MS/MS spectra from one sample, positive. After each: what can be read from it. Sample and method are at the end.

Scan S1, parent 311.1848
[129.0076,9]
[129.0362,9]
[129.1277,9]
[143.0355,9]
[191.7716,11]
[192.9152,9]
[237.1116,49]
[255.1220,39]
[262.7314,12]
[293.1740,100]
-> Mass differences fit H2O to 293.1740, C4H8 to 255.1220. Ion C17H27O5+, likely [M+H]+ of C17H26O5; structure open. This scan alone may not settle the call. Confidence 0.73. RT = 581 s

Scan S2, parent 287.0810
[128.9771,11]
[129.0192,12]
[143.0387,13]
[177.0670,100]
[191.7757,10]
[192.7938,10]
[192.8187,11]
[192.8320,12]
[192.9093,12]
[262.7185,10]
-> Ion C9H21O6P2+, likely [M+H]+ of C9H20O6P2; structure open. This scan alone may not settle the call. Confidence 0.70. RT = 626 s.
Ranked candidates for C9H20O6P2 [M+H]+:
- CCC1(COP(C)(=O)OC)COP(C)(=O)OC1 (34%)
- other (66%)

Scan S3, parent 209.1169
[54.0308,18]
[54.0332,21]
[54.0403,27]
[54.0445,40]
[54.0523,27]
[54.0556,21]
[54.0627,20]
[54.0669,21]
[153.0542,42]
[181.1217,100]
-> Mass differences fit CO to 181.1217, C4H8 to 153.0542. Composition C12H17O3+; not identified further. Much of the strong signal is not assigned to this ion. RT = 582 s

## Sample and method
Organism: Homo sapiens
MS platform: LTQ Orbitrap
Treatment: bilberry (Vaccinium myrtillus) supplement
Method: positive ionization, DDA, LTQ Orbitrap
Time: 30 min
Material: urine
Study: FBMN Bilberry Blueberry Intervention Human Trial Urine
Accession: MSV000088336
